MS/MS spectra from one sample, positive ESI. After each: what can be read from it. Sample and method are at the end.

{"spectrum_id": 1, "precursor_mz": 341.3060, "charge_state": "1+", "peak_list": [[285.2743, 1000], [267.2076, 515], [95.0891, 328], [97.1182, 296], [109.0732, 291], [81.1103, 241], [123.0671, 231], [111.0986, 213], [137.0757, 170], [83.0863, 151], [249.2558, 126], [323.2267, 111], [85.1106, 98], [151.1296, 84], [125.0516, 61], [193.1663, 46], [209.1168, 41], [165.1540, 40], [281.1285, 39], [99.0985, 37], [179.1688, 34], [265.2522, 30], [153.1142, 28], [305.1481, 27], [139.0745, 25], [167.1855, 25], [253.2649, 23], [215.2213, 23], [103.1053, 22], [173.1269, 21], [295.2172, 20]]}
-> The ion is C21H41O3+. A better scan would help confirm this. Much of the strong signal is not assigned to this ion. It comes off at 12.0 min.

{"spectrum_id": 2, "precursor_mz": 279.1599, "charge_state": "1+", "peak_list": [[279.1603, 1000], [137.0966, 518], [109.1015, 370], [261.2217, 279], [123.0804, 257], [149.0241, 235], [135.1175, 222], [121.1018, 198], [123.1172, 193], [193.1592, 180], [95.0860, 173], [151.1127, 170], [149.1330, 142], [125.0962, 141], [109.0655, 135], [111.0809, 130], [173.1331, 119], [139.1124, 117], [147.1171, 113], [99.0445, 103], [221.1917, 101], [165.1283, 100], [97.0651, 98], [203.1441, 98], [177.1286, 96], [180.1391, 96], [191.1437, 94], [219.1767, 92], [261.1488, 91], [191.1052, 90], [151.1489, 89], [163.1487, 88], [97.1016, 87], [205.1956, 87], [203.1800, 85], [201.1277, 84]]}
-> Ion C16H23O4+, likely [M+H]+ of C16H22O4; structure open. Confidence 0.90. It comes off at 12.0 min.
Fragment ions: 95.0860: C7H11+; 97.0651: C6H9O+; 97.1016: C7H13+; 99.0445: C5H7O2+; 109.0655: C7H9O+; 109.1015: C8H13+; 111.0809: C7H11O+; 121.1018: C9H13+; 123.0804: C8H11O+; 123.1172: C9H15+; 125.0962: C8H13O+; 135.1175: C10H15+; 137.0966: C9H13O+; 139.1124: C9H15O+; 147.1171: C11H15+; 149.0241: C8H5O3+; 149.1330: C11H17+; 151.1127: C10H15O+; 151.1489: C11H19+; 163.1487: C12H19+; 165.1283: C11H17O+; 173.1331: C13H17+; 177.1286: C12H17O+; 191.1437: C13H19O+ (loss of C3H4O3); 193.1592: C13H21O+ (loss of C3H2O3); 201.1277: C14H17O+ (loss of C2H6O3); 203.1441: C14H19O+ (loss of C2H4O3); 261.1488: C16H21O3+ (loss of H2O); 279.1603: C16H23O4+ (precursor)
Candidates for C16H22O4 [M+H]+, with the chance of each: Dibutyl phthalate, CCCCOC(=O)c1ccccc1C(=O)OCCCC 0.11; Diisobutyl phthalate, CC(C)COC(=O)c1ccccc1C(=O)OCC(C)C 0.03; none of these 0.86

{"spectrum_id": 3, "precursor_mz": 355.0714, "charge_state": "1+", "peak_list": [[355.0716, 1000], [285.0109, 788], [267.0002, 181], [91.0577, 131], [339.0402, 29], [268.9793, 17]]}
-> Likely siloxane background ion. Confidence 0.95. It comes off at 12.1 min.

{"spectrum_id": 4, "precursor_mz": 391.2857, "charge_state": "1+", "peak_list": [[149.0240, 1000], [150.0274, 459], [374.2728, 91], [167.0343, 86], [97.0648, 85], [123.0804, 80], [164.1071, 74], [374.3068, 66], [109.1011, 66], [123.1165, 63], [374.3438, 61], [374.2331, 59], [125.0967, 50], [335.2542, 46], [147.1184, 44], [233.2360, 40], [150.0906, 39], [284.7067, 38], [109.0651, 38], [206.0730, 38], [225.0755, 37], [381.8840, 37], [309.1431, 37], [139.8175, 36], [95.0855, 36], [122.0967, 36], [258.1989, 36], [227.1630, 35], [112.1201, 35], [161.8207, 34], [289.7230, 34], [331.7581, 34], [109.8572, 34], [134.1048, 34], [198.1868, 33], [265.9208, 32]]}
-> Tentatively Dioctyl Phthalate, CCCCCCCCOC(=O)c1ccccc1C(=O)OCCCCCCCC or a related isomer (C24H38O4, [M+H]+). Class: Benzene and substituted derivatives. Confidence 0.56. It comes off at 12.1 min.
Fragment ions: 97.0648: C6H9O+; 109.1011: C8H13+; 123.0804: C8H11O+; 123.1165: C9H15+; 125.0967: C8H13O+; 147.1184: C11H15+; 149.0240: C8H5O3+; 167.0343: C8H7O4+

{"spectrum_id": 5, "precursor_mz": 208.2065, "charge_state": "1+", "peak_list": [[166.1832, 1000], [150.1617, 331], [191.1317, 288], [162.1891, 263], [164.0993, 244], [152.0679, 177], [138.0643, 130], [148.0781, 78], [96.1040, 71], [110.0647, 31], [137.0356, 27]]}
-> Tentative composition C14H26N+. Much of the strong signal is not assigned to this ion. It comes off at 12.2 min.

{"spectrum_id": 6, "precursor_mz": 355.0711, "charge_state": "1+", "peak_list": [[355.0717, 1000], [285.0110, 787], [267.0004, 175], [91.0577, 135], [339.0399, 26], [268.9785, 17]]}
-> Likely siloxane background ion. Confidence 0.95. It comes off at 12.3 min.

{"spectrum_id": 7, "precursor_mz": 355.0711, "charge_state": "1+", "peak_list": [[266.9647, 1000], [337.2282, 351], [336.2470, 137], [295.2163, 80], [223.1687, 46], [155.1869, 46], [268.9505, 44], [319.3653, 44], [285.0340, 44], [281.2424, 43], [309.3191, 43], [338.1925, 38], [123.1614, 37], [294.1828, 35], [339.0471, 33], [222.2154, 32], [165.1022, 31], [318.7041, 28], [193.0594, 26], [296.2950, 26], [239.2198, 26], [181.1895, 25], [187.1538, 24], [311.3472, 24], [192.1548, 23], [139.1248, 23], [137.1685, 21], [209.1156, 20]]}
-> Likely siloxane background ion. A better scan would help confirm this. Confidence 0.93. It comes off at 12.3 min.

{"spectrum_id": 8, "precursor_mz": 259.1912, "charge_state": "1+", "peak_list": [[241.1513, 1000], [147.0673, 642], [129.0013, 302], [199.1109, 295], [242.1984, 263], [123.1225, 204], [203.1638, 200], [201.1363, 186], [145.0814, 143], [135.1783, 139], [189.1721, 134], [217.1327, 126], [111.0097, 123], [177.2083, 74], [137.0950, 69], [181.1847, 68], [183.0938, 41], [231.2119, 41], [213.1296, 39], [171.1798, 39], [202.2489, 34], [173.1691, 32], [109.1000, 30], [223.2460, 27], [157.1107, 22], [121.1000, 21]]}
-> Tentative composition C14H27O4+. A better scan would help confirm this. Much of the strong signal is not assigned to this ion. It comes off at 12.3 min.

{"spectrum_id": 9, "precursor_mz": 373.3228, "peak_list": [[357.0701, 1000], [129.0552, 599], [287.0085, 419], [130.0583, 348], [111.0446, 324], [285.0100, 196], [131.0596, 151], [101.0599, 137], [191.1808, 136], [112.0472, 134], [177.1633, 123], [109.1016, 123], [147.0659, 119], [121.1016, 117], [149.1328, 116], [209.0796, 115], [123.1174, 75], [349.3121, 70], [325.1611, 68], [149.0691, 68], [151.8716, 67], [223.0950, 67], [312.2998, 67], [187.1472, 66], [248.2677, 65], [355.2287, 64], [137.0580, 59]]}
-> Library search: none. No formula scored well. By mass alone: 149.1328 C11H17+, 129.0552 C6H9O3+, 123.1174 C9H15+, 121.1016 C9H13+, 111.0446 C6H7O2+, 109.1016 C8H13+. It comes off at 12.3 min.

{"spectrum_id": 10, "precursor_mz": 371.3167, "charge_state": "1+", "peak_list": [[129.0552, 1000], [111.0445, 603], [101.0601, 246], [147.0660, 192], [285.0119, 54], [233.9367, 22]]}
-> Likely Di(2-ethylhexyl) adipate, CCCCC(CC)COC(=O)CCCCC(=O)OCC(CC)CCCC (C22H42O4, [M+H]+). Class: Fatty Acyls. Confidence 0.76. It comes off at 12.3 min.
Fragment ions: 101.0601: C5H9O2+; 111.0445: C6H7O2+; 129.0552: C6H9O3+; 147.0660: C6H11O4+
Candidates for C22H42O4 [M+H]+, with the chance of each: Di(2-ethylhexyl) adipate, CCCCC(CC)COC(=O)CCCCC(=O)OCC(CC)CCCC 0.76; Dioctyl adipate, CCCCCCCCOC(=O)CCCCC(=O)OCCCCCCCC 0.07; none of these 0.17

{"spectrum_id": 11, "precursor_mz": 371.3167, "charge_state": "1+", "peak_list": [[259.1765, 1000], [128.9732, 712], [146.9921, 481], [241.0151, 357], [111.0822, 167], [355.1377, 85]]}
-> The ion is C22H43O4+. A better scan would help confirm this. Much of the strong signal is not assigned to this ion. It comes off at 12.3 min.

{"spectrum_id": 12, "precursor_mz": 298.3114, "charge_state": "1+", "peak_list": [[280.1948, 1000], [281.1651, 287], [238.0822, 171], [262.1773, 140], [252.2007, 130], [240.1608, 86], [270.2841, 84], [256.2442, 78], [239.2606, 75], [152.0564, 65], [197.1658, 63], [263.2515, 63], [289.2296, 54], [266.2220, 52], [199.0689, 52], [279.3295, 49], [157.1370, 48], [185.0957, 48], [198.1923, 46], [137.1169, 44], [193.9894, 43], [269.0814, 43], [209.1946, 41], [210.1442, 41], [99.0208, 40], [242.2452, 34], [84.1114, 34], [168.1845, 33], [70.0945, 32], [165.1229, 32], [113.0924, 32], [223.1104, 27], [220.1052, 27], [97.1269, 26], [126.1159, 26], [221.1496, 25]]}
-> Tentative composition C19H40NO+. Much of the strong signal is not assigned to this ion. It comes off at 12.4 min.

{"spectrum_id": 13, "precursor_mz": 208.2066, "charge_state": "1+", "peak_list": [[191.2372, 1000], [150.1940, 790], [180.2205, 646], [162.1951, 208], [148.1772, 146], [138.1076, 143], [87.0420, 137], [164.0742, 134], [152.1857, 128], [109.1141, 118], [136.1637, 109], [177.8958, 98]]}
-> Tentative composition C14H26N+. Much of the strong signal is not assigned to this ion. It comes off at 12.4 min.

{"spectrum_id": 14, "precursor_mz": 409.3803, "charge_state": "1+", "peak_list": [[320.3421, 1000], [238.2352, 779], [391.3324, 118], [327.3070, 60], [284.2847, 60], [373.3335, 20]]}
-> Tentative composition C25H49N2O2+. A better scan would help confirm this. It comes off at 12.4 min.

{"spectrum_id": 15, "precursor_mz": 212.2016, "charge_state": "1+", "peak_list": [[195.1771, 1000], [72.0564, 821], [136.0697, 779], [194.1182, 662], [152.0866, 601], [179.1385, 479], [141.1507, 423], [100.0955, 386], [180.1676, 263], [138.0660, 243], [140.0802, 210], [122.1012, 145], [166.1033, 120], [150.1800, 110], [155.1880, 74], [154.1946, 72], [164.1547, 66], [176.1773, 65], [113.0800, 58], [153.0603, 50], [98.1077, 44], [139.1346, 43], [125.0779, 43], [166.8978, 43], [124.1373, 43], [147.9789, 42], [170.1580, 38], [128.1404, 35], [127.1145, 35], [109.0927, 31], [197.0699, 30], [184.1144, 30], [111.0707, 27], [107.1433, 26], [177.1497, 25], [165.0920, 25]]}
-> Tentative composition C13H26NO+. Much of the strong signal is not assigned to this ion. It comes off at 12.4 min.

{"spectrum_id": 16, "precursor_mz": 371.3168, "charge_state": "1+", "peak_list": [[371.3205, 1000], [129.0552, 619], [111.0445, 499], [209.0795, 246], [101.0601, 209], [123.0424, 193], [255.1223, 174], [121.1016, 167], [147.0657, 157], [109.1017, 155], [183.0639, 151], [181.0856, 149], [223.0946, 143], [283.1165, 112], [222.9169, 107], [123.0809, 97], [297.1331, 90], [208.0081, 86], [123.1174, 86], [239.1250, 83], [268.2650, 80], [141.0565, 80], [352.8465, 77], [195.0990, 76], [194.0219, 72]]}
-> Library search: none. No formula scored well. By mass alone: 129.0552 C6H9O3+, 123.1174 C9H15+, 123.0809 C8H11O+, 121.1016 C9H13+, 111.0445 C6H7O2+, 109.1017 C8H13+, 101.0601 C5H9O2+. It comes off at 12.5 min.

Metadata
Sample origin: Homo sapiens
Instrument: LTQ Orbitrap Velos
Treatment: mock infection
Material: cells
Time: 24 h
Strain: HEK293T-ACE2
Dataset: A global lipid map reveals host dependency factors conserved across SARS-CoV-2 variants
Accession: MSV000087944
